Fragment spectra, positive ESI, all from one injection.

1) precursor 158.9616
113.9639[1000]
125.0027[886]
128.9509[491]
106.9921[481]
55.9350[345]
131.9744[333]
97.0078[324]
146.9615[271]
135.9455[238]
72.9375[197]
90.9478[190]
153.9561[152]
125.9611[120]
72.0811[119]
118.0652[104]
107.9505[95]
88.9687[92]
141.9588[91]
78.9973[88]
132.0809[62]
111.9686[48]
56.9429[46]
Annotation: Reads as inorganic or metal-containing ion. Estimated probability 0.80. Retention 1.1 min.

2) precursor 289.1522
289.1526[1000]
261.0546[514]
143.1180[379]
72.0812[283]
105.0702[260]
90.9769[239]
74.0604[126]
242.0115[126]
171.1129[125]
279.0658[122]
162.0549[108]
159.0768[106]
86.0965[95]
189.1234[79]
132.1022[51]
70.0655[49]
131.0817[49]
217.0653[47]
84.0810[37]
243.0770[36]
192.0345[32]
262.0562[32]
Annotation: Likely formula C14H22N2O3 ([M+Na]+, ion C14H22N2NaO3+). Class: Phenols. This ion alone may not settle the call. Estimated probability 0.92. Retention 1.1 min.
Annotated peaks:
m/z 289.1526 C14H22N2NaO3+ precursor
m/z 189.1234 C8H17N2O3+ loss of C6H5Na
m/z 171.1129 C8H15N2O2+ loss of C6H7NaO
m/z 162.0549 C9H8NO2+ loss of C5H14NNaO
m/z 159.0768 C6H11N2O3+ loss of C8H11Na
m/z 143.1180 C7H15N2O+ loss of C7H7NaO2
m/z 132.1022 C6H14NO2+ loss of C8H8NNaO
m/z 131.0817 C5H11N2O2+ loss of C9H11NaO
m/z 105.0702 C8H9+ loss of C6H13N2NaO3
m/z 86.0965 C5H12N+
m/z 84.0810 C5H10N+
m/z 74.0604 C3H8NO+
m/z 72.0812 C4H10N+
m/z 70.0655 C4H8N+

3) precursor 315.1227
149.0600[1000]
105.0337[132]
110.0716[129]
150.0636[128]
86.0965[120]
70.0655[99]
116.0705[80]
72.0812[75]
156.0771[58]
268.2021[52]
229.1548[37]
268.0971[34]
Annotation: Fragments with one fitting formula: 116.0705 C5H10NO2+, 86.0965 C5H12N+, 72.0812 C4H10N+, 70.0655 C4H8N+. Formula: undetermined. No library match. Retention 1.1 min.

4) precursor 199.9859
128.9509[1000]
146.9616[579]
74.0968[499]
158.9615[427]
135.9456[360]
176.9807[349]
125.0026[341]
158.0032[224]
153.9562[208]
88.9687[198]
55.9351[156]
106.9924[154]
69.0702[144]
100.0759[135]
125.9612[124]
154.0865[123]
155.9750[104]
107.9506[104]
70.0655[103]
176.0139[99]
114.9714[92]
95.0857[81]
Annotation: Reads as inorganic or metal-containing ion. A better scan would help confirm this. Estimated probability 0.78. Retention 1.2 min.

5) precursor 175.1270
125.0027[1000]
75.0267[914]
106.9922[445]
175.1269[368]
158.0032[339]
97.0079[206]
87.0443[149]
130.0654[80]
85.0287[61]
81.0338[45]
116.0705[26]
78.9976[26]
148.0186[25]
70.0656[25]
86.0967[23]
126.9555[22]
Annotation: Likely formula C8H18N2S ([M+H]+, ion C8H19N2S+). Some main peaks are unassigned, so the spectrum may be mixed. Retention 1.2 min.

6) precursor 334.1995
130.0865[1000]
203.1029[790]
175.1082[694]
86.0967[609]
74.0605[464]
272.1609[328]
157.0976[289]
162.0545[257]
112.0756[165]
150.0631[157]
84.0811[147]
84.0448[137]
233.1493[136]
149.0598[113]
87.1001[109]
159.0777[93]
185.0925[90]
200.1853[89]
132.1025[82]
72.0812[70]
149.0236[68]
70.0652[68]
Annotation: Tentatively Thr-Thr-Leu, CC(C)CC(NC(=O)C(NC(=O)C(N)C(C)O)C(C)O)C(=O)O or a related isomer (C14H27N3O6, [M+H]+). Estimated probability 0.51. Retention 1.2 min.
Annotated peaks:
m/z 272.1609 C12H22N3O4+ loss of C2H6O2
m/z 233.1493 C10H21N2O4+ loss of C4H7NO2
m/z 203.1029 C8H15N2O4+ loss of C6H13NO2
m/z 185.0925 C8H13N2O3+ loss of C6H15NO3
m/z 175.1082 C7H15N2O3+ loss of C7H13NO3
m/z 162.0545 C9H8NO2+ loss of C5H20N2O4
m/z 157.0976 C7H13N2O2+ loss of C7H15NO4
m/z 149.0598 C9H9O2+ loss of C5H19N3O4
m/z 149.0236 C8H5O3+ loss of C6H23N3O3
m/z 132.1025 C6H14NO2+
m/z 130.0865 C6H12NO2+
m/z 112.0756 C6H10NO+
m/z 86.0967 C5H12N+
m/z 84.0811 C5H10N+
m/z 84.0448 C4H6NO+
m/z 74.0605 C3H8NO+
m/z 72.0812 C4H10N+
m/z 70.0652 C4H8N+
Ranked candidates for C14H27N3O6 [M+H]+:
Thr-Thr-Leu, CC(C)CC(NC(=O)C(NC(=O)C(N)C(C)O)C(C)O)C(=O)O: 0.15
Thr-Thr-Ile, CCC(C)C(NC(=O)C(NC(=O)C(N)C(C)O)C(C)O)C(=O)O: 0.11
none of these: 0.74

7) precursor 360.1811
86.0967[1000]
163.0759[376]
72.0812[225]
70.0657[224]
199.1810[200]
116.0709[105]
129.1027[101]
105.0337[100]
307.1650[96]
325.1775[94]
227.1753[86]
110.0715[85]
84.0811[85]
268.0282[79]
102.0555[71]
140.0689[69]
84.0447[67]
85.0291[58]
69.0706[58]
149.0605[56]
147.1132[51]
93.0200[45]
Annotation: The ion is C20H26NO5+. Class: Benzene and substituted derivatives. A better scan would help confirm this. Estimated probability 0.97. Retention 1.1 min.
Annotated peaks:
m/z 163.0759 C10H11O2+ loss of C10H15NO3
m/z 149.0605 C9H9O2+
m/z 105.0337 C7H5O+
m/z 85.0291 C4H5O2+
m/z 69.0706 C5H9+

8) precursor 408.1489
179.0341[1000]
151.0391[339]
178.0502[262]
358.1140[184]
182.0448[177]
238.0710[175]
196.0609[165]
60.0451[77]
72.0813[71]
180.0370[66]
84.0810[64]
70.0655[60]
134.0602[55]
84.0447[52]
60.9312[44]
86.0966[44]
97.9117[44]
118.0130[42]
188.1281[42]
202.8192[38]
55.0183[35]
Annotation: Likely formula C16H25NO11 ([M+H]+, ion C16H26NO11+). Estimated probability 0.89. Retention 1.2 min.
Annotated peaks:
m/z 358.1140 C15H20NO9+ loss of CH6O2
m/z 196.0609 C9H10NO4+
m/z 188.1281 C9H18NO3+
m/z 182.0448 C8H8NO4+
m/z 179.0341 C9H7O4+
m/z 178.0502 C9H8NO3+
m/z 151.0391 C8H7O3+
m/z 134.0602 C8H8NO+
m/z 118.0130 C3H4NO4+
m/z 86.0966 C5H12N+
m/z 84.0810 C5H10N+
m/z 84.0447 C4H6NO+
m/z 72.0813 C4H10N+
m/z 70.0655 C4H8N+
m/z 60.0451 C2H6NO+
Ranked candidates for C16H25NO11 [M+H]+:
COC1(C(=O)O)CC(O)C(NC(C)=O)C(C(OC(C)=O)C(O)COC(C)=O)O1 (in silico): 0.08
COC1(C(=O)O)CC(OC(C)=O)C(NC(C)=O)C(C(O)C(O)COC(C)=O)O1: 0.04
none of these: 0.88

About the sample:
Sample origin: Mus musculus
Acquired on: Q Exactive
Preparation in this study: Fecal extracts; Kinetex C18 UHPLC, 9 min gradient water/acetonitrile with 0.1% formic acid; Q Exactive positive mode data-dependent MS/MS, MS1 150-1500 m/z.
Strain: C57BL/6N
Material: feces
Method: C18 UHPLC, Q Exactive, positive mode
Title: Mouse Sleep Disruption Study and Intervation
